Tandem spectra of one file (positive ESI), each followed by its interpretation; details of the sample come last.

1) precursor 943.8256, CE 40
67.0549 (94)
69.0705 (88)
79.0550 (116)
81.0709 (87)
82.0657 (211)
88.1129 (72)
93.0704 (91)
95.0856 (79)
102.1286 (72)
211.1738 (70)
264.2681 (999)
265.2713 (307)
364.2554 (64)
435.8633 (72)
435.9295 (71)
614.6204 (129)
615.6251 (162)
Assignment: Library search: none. Formula: undetermined. Small ions: 102.1286 C6H16N+, 95.0856 C7H11+, 93.0704 C7H9+, 88.1129 C5H14N+, 82.0657 C5H8N+, 81.0709 C6H9+, 79.0550 C6H7+, 69.0705 C5H9+, 67.0549 C5H7+. The spectrum may be mixed. Elutes at 16.2 min.

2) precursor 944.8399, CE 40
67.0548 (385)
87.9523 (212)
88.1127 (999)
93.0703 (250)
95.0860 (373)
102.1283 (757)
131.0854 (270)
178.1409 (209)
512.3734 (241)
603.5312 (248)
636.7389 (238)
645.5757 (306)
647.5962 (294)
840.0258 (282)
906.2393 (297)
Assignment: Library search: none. Formula: undetermined. Small ions: 131.0854 C10H11+, 102.1283 C6H16N+, 95.0860 C7H11+, 93.0703 C7H9+, 88.1127 C5H14N+, 67.0548 C5H7+. The spectrum may be mixed. Elutes at 16.4 min.

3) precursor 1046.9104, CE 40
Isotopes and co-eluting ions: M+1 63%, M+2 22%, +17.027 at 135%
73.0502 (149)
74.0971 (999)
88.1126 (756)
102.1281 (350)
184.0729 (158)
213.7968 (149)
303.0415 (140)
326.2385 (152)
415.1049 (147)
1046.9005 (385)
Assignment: Ion formula probably C68H120NO6+. A better scan would help confirm this. (p = 0.70). Elutes at 16.3 min.
Peak formulas, by exact mass: 184.0729 = C9H12O4+•

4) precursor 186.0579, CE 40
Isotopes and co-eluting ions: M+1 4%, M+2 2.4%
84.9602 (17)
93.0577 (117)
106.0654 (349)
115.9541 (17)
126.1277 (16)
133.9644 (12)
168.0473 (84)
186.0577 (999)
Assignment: Likely formula C8H11NO2S ([M+H]+, ion C8H12NO2S+). A better scan would help confirm this. (p = 0.75). Elutes at 16.5 min.
Peak formulas, by exact mass: 186.0577 = C8H12NO2S+ (precursor); 168.0473 = C8H10NOS+ (loss of H2O); 106.0654 = C7H8N+ (loss of CH4O2S); 93.0577 = C6H7N+•

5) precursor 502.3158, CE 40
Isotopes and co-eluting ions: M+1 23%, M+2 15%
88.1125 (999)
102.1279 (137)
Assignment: Ion formula probably C29H44NO6+. This spectrum alone may not be enough to confirm it. (p = 0.68). Elutes at 16.6 min.

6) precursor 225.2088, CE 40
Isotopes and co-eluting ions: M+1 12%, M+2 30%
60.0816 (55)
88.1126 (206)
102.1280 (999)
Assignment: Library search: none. Formula: undetermined. Small ions: 102.1280 C6H16N+, 88.1126 C5H14N+, 60.0816 C3H10N+. Elutes at 16.5 min.

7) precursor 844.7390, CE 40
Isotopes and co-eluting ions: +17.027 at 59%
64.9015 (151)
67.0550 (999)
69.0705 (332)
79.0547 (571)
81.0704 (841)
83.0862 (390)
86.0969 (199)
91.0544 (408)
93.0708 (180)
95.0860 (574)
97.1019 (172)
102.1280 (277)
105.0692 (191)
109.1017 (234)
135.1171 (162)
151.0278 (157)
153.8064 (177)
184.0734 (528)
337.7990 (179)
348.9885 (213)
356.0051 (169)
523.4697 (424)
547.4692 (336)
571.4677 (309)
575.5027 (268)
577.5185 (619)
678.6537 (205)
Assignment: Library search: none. Formula: undetermined. Small ions: 135.1171 C10H15+, 109.1017 C8H13+, 102.1280 C6H16N+, 97.1019 C7H13+, 95.0860 C7H11+, 93.0708 C7H9+, 91.0544 C7H7+, 86.0969 C5H12N+, 83.0862 C6H11+, 81.0704 C6H9+, 79.0547 C6H7+, 69.0705 C5H9+, 67.0550 C5H7+. Commonly read as 91.0544 (benzyl or tropylium), though other structures fit. Elutes at 15.8 min.

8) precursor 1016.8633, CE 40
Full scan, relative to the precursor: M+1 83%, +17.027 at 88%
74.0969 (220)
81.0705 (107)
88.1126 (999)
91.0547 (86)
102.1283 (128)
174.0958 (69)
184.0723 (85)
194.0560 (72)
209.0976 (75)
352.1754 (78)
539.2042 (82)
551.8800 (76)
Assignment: Ion formula probably C66H114NO6+. (p = 0.55). Elutes at 15.8 min.
Peak formulas, by exact mass: 352.1754 = C18H26NO6+; 209.0976 = C15H13O+; 91.0547 = C7H7+; 81.0705 = C6H9+

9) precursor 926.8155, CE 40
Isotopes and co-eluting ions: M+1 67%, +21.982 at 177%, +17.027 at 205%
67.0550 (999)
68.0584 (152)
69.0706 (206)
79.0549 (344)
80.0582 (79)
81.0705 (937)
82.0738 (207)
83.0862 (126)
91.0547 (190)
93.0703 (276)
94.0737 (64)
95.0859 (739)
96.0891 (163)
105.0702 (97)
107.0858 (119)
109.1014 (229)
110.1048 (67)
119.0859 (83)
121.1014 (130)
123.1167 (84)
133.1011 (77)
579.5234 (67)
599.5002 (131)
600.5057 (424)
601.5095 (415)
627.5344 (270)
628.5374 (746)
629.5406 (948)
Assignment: Ion formula probably C59H108NO6+. (p = 0.83). Elutes at 15.9 min.
Peak formulas, by exact mass: 629.5406 = C40H71NO4+•; 627.5344 = C41H71O4+; 601.5095 = C38H67NO4+•; 133.1011 = C10H13+; 123.1167 = C9H15+; 121.1014 = C9H13+; 119.0859 = C9H11+; 109.1014 = C8H13+; 107.0858 = C8H11+; 105.0702 = C8H9+; 95.0859 = C7H11+; 93.0703 = C7H9+; 91.0547 = C7H7+; 83.0862 = C6H11+; 81.0705 = C6H9+; 79.0549 = C6H7+; 69.0706 = C5H9+; 67.0550 = C5H7+

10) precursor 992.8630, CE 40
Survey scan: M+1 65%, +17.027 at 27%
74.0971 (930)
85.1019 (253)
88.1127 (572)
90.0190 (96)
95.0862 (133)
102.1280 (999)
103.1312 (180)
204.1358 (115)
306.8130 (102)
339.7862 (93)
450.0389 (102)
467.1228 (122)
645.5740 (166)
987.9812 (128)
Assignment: Ion formula probably C62H115NNaO6+. Another ion of the same compound would help confirm this. (p = 0.70). Elutes at 16.1 min.
Peak formulas, by exact mass: 645.5740 = C41H75NO4+•; 204.1358 = C11H19NNaO+; 102.1280 = C6H16N+; 95.0862 = C7H11+; 90.0190 = C2H4NO3+; 88.1127 = C5H14N+; 85.1019 = C6H13+; 74.0971 = C4H12N+

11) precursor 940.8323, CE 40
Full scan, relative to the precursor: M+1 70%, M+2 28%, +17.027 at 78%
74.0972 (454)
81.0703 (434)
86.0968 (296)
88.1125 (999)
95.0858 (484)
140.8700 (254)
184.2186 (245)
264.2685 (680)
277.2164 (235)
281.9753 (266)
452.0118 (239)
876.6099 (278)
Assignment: Ion formula probably C60H110NO6+. (p = 0.87). Elutes at 15.8 min.
Peak formulas, by exact mass: 277.2164 = C18H29O2+; 264.2685 = C18H34N+; 95.0858 = C7H11+; 81.0703 = C6H9+

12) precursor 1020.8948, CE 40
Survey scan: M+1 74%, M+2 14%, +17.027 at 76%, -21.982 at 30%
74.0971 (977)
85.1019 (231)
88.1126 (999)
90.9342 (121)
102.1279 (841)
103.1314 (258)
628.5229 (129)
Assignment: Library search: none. Formula: undetermined. Small ions: 102.1279 C6H16N+, 88.1126 C5H14N+, 85.1019 C6H13+, 74.0971 C4H12N+. Elutes at 16.3 min.

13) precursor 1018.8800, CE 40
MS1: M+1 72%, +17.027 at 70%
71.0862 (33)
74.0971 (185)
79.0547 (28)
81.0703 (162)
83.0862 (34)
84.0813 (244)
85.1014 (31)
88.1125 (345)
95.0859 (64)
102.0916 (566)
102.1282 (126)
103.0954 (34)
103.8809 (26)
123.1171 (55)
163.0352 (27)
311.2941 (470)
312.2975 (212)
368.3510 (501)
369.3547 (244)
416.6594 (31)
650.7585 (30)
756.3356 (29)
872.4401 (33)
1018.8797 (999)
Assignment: Ion formula probably C66H116NO6+. A better scan would help confirm this. (p = 0.82). Elutes at 16.0 min.
Peak formulas, by exact mass: 1018.8797 = C66H116NO6+ (precursor); 311.2941 = C20H39O2+; 123.1171 = C9H15+; 95.0859 = C7H11+; 85.1014 = C6H13+; 83.0862 = C6H11+; 81.0703 = C6H9+; 79.0547 = C6H7+; 71.0862 = C5H11+

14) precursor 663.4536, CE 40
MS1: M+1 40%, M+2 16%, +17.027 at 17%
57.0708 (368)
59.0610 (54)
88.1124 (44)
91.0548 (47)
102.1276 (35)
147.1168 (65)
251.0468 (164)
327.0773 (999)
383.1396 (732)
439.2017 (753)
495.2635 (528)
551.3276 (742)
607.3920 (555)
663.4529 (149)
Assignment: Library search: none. Formula: undetermined. Mass differences fit C4H8 to 607.3920. Small ions: 147.1168 C11H15+, 59.0610 C2H7N2+, 57.0708 C4H9+. Elutes at 16.3 min.

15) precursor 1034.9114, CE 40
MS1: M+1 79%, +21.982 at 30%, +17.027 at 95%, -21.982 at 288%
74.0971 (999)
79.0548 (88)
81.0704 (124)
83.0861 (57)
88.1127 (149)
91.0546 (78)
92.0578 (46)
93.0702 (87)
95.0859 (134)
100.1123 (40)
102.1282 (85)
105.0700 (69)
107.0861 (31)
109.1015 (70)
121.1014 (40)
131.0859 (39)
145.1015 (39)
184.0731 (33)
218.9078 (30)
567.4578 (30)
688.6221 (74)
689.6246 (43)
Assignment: Ion formula probably C65H121NNaO6+. Another ion of the same compound would help confirm this. (p = 0.84). Elutes at 16.5 min.
Peak formulas, by exact mass: 689.6246 = C46H82NaO2+; 109.1015 = C8H13+; 105.0700 = C8H9+; 102.1282 = C6H16N+; 95.0859 = C7H11+; 93.0702 = C7H9+; 91.0546 = C7H7+; 88.1127 = C5H14N+; 83.0861 = C6H11+; 81.0704 = C6H9+; 79.0548 = C6H7+; 74.0971 = C4H12N+

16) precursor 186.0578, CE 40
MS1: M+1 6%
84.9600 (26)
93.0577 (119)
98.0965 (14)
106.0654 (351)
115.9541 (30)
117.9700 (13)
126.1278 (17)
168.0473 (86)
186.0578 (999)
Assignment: Ion formula probably C8H12NO2S+. This spectrum alone may not be enough to confirm it. (p = 0.84). Elutes at 15.8 min.
Peak formulas, by exact mass: 186.0578 = C8H12NO2S+ (precursor); 106.0654 = C7H8N+ (loss of CH4O2S); 93.0577 = C6H7N+•

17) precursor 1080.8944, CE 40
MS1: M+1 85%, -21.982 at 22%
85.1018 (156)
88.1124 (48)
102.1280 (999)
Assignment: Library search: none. Formula: undetermined. Small ions: 102.1280 C6H16N+, 85.1018 C6H13+. Elutes at 15.7 min.

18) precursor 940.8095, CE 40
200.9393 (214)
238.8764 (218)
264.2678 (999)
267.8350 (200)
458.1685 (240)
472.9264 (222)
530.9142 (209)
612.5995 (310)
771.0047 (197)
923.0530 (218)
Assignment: Ion formula probably C60H108NO6+. What was isolated is the M+2 isotope of that ion. The spectrum may be mixed. Elutes at 15.9 min.

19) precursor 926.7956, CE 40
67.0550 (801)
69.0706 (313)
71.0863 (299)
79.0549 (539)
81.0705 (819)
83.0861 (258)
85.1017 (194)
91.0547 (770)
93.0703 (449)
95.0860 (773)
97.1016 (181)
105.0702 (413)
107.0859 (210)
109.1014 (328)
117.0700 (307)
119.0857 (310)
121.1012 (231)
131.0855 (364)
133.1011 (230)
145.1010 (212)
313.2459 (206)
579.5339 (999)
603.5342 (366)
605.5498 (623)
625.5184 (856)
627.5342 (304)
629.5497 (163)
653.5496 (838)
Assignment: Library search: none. Formula: undetermined. Small ions: 145.1010 C11H13+, 133.1011 C10H13+, 131.0855 C10H11+, 121.1012 C9H13+, 119.0857 C9H11+, 117.0700 C9H9+, 109.1014 C8H13+, 107.0859 C8H11+, 105.0702 C8H9+, 97.1016 C7H13+, 95.0860 C7H11+, 93.0703 C7H9+, 91.0547 C7H7+, 85.1017 C6H13+, 83.0861 C6H11+, 81.0705 C6H9+, 79.0549 C6H7+, 71.0863 C5H11+, 69.0706 C5H9+, 67.0550 C5H7+. Commonly read as 91.0547 (benzyl or tropylium), though other structures fit. The spectrum may be mixed. Elutes at 16.3 min.

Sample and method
Sample origin: Mus musculus
Instrument: Thermo Q Exactive Plus Orbitrap
Study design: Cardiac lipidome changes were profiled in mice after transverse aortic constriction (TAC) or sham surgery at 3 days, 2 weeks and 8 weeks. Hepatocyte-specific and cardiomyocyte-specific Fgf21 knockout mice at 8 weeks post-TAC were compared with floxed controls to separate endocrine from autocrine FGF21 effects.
Time: 3 days post-surgery
Material: heart
Method: positive ion mode, reversed phase C18
Treatment: sham surgery (control)
Genotype: Fgf21 floxed control (wild type)
Study: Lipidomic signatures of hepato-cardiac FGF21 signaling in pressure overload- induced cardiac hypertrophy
